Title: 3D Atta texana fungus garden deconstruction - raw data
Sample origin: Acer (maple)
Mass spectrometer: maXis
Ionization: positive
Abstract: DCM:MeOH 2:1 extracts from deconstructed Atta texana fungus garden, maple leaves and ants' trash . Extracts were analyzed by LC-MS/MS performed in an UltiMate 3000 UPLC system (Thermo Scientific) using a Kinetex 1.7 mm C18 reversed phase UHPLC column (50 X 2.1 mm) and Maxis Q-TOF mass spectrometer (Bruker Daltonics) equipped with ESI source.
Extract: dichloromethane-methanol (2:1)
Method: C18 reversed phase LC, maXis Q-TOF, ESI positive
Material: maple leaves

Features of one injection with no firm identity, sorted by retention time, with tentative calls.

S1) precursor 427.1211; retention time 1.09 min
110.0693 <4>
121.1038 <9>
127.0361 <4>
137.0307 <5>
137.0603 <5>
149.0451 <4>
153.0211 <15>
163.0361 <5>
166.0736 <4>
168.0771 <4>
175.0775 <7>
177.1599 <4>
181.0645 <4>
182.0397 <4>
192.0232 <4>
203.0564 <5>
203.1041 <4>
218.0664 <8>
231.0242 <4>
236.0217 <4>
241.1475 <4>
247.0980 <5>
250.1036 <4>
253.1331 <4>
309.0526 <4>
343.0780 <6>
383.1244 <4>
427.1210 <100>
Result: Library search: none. No formula scored well. By mass alone: 137.0603 C8H9O2+.

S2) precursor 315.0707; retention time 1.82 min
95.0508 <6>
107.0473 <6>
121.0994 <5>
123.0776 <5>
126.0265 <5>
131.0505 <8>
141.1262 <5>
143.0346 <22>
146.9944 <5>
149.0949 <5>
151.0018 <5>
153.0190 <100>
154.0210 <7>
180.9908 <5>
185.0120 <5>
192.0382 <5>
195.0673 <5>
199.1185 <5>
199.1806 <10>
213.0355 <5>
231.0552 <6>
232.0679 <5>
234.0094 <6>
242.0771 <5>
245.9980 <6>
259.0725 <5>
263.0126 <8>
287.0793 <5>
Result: Best ion formula, uncertain: C13H15O9+. Estimated probability 0.60.
Peaks:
- 143.0346 = C6H7O4+
- 153.0190 = C7H5O4+

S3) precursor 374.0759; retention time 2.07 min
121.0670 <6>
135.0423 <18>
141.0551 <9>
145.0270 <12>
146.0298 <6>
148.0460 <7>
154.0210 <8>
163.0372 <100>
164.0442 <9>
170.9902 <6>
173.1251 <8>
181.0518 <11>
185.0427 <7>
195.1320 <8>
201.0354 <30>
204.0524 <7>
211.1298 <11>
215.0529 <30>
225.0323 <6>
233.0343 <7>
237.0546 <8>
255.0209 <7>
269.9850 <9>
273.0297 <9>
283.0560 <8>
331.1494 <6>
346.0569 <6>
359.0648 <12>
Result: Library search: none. No formula scored well. By mass alone: 141.0551 C7H9O3+.

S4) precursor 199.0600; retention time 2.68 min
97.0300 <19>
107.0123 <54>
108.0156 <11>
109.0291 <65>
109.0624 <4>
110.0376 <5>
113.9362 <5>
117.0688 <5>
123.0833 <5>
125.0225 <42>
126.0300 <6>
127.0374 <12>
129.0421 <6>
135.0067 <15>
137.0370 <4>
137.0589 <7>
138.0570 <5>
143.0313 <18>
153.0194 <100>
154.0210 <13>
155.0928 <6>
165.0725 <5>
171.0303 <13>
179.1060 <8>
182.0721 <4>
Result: Best ion formula, uncertain: C9H11O5+. This spectrum alone may not be enough to confirm it.

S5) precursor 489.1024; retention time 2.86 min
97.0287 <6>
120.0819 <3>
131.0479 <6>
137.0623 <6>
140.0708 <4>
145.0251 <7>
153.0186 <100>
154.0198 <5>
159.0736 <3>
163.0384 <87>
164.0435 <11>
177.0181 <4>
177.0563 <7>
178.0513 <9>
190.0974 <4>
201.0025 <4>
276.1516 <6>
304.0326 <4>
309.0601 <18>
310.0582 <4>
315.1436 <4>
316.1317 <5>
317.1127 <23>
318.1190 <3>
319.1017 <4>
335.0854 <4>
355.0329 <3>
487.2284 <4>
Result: Best ion formula, uncertain: C23H21O12+. Estimated probability 0.86.
Peaks:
- 97.0287 = C5H5O2+
- 153.0186 = C7H5O4+
- 163.0384 = C9H7O3+
- 309.0601 = C14H13O8+
Possible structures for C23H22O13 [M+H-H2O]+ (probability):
- 4-Galloylchlorogenic acid, O=C(C=Cc1ccc(O)c(O)c1)OC1CC(O)(C(=O)O)CC(O)C1OC(=O)c1cc(O)c(O)c(O)c1 (0.10)
- other (0.90)

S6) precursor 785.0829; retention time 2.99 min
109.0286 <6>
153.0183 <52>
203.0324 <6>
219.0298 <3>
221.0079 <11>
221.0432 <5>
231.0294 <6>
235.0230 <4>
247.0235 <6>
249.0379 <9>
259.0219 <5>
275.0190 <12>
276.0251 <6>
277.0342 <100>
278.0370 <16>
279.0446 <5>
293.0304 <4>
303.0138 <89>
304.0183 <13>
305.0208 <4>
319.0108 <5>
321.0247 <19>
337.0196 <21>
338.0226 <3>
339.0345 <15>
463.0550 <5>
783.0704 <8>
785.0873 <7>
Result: Likely formula C34H24O22 ([M+H]+, ion C34H25O22+). Class: Tannins. Estimated probability 0.75.
Peaks:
- 109.0286 = C6H5O2+
- 153.0183 = C7H5O4+
- 221.0432 = C11H9O5+
- 231.0294 = C12H7O5+
- 247.0235 = C12H7O6+
- 275.0190 = C13H7O7+
- 277.0342 = C13H9O7+
- 293.0304 = C13H9O8+
- 321.0247 = C14H9O9+
- 337.0196 = C14H9O10+
- 339.0345 = C14H11O10+
- 785.0873 = C34H25O22+ (precursor)

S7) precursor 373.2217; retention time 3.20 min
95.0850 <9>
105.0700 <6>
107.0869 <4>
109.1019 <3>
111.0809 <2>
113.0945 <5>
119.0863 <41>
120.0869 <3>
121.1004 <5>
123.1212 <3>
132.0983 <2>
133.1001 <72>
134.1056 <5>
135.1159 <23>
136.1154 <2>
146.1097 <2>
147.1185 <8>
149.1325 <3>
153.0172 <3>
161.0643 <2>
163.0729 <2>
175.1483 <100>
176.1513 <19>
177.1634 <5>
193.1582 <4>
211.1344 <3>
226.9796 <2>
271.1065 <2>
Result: Likely formula C19H32O7 ([M+H]+, ion C19H33O7+). A better scan would help confirm this. Estimated probability 0.87.
Peaks:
- 95.0850 = C7H11+
- 105.0700 = C8H9+
- 119.0863 = C9H11+
- 121.1004 = C9H13+
- 135.1159 = C10H15+
- 175.1483 = C13H19+
- 177.1634 = C13H21+

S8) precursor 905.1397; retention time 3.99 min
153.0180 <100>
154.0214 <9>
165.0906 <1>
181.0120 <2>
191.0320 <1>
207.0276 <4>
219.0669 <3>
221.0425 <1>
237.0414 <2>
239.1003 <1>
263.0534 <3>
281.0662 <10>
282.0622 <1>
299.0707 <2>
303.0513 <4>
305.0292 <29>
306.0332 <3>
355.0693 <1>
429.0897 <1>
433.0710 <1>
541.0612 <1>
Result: Best ion formula, uncertain: C42H33O23+. Estimated probability 0.83.
Peaks:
- 153.0180 = C7H5O4+
- 281.0662 = C13H13O7+
- 305.0292 = C14H9O8+

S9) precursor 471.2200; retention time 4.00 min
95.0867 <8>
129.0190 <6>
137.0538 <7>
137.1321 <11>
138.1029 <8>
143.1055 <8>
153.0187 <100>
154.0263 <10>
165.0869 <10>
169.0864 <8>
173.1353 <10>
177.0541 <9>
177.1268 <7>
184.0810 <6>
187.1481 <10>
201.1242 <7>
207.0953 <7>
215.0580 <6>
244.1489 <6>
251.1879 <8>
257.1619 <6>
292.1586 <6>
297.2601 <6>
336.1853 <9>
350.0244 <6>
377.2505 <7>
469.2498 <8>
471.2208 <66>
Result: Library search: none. No formula scored well. By mass alone: 169.0864 C9H13O3+, 137.1321 C10H17+, 129.0190 C5H5O4+.

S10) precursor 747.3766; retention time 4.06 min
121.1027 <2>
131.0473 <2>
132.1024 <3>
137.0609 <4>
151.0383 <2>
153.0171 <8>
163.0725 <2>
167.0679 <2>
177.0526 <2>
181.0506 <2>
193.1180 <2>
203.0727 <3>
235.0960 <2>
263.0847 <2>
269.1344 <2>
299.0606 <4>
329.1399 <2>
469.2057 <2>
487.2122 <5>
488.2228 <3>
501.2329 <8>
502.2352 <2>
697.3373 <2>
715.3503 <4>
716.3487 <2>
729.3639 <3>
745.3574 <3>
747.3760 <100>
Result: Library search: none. No formula scored well. Mass differences fit CH4O to 715.3503. By mass alone: 132.1024 C6H14NO2+.

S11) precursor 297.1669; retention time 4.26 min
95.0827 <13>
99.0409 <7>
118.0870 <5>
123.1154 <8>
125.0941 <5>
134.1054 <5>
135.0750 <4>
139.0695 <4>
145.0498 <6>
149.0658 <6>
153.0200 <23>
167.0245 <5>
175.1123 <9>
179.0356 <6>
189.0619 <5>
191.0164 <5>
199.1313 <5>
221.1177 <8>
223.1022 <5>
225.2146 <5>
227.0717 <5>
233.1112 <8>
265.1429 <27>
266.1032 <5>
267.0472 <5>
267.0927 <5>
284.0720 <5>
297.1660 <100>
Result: Best ion formula, uncertain: C14H26NaO5+. A better scan would help confirm this.

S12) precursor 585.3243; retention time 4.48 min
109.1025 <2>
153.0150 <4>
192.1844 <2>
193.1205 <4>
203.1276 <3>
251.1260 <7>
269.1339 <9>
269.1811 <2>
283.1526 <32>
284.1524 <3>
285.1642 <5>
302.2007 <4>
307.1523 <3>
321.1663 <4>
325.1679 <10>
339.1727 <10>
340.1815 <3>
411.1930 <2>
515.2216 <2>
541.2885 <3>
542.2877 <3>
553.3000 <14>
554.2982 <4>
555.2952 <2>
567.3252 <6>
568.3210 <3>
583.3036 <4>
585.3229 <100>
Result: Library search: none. No formula scored well. Mass differences fit CH4O to 553.3000.

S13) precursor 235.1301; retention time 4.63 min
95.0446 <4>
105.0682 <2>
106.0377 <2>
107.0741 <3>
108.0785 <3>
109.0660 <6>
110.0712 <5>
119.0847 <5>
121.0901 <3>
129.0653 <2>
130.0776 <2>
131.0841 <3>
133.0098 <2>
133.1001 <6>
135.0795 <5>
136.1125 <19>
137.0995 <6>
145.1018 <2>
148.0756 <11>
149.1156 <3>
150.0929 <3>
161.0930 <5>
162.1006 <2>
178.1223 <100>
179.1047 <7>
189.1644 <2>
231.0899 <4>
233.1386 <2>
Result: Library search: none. No formula scored well. By mass alone: 110.0712 C5H8N3+.

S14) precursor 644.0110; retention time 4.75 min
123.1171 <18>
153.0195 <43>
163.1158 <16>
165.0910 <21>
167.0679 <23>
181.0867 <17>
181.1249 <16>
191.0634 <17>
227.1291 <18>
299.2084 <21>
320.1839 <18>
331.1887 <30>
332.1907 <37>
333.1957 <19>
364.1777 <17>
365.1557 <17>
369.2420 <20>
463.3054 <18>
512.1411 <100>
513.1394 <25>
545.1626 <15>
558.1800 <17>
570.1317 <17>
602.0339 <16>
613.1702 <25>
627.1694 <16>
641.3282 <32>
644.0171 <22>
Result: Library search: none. No formula scored well. By mass alone: 123.1171 C9H15+.

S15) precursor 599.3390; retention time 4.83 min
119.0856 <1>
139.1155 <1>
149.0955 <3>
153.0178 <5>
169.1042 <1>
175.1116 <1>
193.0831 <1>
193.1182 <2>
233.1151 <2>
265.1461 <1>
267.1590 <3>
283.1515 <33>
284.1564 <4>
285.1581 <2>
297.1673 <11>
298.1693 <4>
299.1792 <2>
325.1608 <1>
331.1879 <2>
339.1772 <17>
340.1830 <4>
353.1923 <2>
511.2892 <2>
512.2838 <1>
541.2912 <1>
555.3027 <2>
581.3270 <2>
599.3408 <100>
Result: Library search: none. No formula scored well.

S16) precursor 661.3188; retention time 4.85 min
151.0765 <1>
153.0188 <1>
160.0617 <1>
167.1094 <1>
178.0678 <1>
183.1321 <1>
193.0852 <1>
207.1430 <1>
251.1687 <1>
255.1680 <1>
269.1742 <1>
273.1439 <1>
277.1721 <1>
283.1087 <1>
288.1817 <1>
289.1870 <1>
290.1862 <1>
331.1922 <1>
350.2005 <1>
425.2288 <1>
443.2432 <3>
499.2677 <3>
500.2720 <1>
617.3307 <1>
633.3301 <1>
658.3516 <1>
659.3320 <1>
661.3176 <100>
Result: Best ion formula, uncertain: C33H50NaO12+.

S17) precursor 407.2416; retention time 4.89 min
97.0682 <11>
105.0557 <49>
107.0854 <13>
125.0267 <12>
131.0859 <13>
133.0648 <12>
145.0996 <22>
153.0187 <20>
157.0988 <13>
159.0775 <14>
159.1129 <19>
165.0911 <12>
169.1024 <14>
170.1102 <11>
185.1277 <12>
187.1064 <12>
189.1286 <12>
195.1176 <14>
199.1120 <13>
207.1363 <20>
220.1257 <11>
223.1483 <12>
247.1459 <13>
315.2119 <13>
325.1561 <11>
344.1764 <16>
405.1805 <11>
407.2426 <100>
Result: Best ion formula, uncertain: C23H35O6+.

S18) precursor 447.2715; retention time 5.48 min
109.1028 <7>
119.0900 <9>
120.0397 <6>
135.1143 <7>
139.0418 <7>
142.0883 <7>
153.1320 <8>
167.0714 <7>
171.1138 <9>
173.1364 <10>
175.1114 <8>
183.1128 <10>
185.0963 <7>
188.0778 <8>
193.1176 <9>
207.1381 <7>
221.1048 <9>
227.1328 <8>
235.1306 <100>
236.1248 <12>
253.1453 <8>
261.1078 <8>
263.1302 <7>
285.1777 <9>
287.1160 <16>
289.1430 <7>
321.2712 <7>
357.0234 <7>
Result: Best ion formula, uncertain: C24H40NaO6+. Estimated probability 0.79.
Peaks:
- 175.1114 = C12H15O+
- 185.0963 = C13H13O+
- 207.1381 = C13H19O2+
- 235.1306 = C12H20NaO3+

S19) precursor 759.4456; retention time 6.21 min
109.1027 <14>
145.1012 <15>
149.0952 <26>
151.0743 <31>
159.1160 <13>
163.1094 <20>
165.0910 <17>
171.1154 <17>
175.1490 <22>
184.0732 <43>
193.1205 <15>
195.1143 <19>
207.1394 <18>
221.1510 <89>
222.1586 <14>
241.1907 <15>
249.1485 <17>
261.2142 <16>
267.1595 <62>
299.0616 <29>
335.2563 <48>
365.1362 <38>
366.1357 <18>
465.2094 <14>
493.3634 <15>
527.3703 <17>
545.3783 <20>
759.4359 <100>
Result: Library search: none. No formula scored well. By mass alone: 159.1160 C12H15+, 145.1012 C11H13+.
